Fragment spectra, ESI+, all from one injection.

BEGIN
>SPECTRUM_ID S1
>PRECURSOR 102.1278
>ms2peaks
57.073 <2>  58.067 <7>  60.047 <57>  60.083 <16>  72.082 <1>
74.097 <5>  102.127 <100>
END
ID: Best ion formula, uncertain: C6H16N+. It comes off at 9.8 min.

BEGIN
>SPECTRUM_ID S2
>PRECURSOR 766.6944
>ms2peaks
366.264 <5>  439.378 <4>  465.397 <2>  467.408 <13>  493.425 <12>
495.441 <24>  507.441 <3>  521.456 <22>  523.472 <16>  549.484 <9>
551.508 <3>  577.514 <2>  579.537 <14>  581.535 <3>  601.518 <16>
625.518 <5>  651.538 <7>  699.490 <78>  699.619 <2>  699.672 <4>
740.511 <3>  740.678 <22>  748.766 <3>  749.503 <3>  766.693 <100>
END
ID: Composition C47H92NO6+; not identified further. (p = 0.93). It comes off at 9.8 min.
Peaks: 366.264 C21H36NO4+; 439.378 C27H51O4+; 467.408 C29H55O4+; 493.425 C31H57O4+; 495.441 C31H59O4+; 507.441 C32H59O4+; 521.456 C33H61O4+; 523.472 C33H63O4+; 579.537 C37H71O4+; 740.678 C45H90NO6+ loss of C2H2; 766.693 C47H92NO6+ (precursor)

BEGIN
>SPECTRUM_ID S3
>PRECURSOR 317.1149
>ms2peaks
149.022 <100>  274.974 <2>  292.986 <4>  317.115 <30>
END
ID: Best ion formula, uncertain: C19H18NaO3+. It comes off at 9.9 min.

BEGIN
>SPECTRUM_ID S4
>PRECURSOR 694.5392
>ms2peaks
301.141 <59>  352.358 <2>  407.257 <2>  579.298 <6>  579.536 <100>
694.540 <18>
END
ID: Composition C37H77NO8P+; not identified further. It comes off at 9.9 min.

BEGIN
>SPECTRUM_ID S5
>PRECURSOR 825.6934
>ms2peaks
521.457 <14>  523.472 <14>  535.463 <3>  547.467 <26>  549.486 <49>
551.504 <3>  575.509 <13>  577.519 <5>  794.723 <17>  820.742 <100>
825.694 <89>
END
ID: Best ion formula, uncertain: C51H94NaO6+. It comes off at 10.1 min.

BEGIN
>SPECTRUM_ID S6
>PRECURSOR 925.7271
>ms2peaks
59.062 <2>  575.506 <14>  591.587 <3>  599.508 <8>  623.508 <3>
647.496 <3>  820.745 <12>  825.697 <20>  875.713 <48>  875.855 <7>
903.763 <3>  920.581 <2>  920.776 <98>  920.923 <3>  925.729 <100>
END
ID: Composition C59H98NaO6+; not identified further. Another ion of the same compound would help confirm this. It comes off at 10.1 min.

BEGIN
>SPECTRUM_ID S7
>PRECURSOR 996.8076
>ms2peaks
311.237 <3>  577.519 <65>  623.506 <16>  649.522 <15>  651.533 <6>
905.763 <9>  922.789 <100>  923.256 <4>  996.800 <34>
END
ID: Best ion formula, uncertain: C65H106NO6+. This scan alone may not settle the call. It comes off at 10.3 min.

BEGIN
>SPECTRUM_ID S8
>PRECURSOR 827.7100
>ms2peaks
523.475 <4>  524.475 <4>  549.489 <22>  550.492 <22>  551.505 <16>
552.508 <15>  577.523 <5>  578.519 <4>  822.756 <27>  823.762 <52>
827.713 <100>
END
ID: Best ion formula, uncertain: C51H96NaO6+. It comes off at 10.3 min.

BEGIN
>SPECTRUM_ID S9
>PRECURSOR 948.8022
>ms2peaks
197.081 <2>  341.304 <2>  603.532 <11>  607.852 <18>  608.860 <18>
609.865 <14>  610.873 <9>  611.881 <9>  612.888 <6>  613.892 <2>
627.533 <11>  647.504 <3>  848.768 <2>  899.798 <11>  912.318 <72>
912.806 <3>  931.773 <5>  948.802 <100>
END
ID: Composition C61H106NO6+; not identified further. It comes off at 10.3 min.

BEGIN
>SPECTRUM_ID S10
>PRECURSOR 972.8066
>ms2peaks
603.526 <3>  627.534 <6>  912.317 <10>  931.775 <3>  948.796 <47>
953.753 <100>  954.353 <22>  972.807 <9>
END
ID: Best ion formula, uncertain: C63H106NO6+. This scan alone may not settle the call. Much of the strong signal is not assigned to this ion. It comes off at 10.3 min.

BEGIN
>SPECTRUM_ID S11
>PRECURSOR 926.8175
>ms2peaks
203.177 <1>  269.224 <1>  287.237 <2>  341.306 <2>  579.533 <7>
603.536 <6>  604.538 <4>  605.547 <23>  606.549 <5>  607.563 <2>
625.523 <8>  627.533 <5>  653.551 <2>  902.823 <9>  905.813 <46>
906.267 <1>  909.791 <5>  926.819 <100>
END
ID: Composition C59H108NO6+; not identified further. It comes off at 10.6 min.

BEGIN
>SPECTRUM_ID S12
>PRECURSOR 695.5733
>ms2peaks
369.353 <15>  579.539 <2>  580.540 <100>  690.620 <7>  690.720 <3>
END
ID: Best ion formula, uncertain: C47H76NaO2+. Another ion of the same compound would help confirm this. Much of the strong signal is not assigned to this ion. It comes off at 10.6 min.

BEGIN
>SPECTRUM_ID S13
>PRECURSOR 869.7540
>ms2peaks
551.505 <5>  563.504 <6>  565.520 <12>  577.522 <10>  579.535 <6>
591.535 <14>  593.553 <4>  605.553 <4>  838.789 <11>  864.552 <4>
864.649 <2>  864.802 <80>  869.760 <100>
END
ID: Composition C54H102NaO6+; not identified further. Another ion of the same compound would help confirm this. It comes off at 10.7 min.

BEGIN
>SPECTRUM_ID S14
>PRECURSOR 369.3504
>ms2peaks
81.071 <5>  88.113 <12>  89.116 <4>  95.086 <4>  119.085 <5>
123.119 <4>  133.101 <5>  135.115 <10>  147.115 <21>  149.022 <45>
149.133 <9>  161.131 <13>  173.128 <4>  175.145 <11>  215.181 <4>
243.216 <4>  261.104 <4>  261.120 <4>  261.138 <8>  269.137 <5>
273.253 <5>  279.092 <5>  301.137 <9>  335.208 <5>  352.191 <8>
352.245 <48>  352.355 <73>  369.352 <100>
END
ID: Best ion formula, uncertain: C27H45+. This scan alone may not settle the call. Much of the strong signal is not assigned to this ion. It comes off at 10.7 min.

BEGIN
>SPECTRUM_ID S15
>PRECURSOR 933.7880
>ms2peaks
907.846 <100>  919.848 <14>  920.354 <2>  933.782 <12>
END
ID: Best ion formula, uncertain: C59H106NaO6+. Another ion of the same compound would help confirm this. Much of the strong signal is not assigned to this ion. It comes off at 10.8 min.

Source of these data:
Organism: Mus musculus
Run details: method: QTOF positive mode; time: 1 year old; genotype: ABCA1/ABCG1 double knockout, macrophage specific (LysM Cre); material: retinal tissue; sex: female
Project: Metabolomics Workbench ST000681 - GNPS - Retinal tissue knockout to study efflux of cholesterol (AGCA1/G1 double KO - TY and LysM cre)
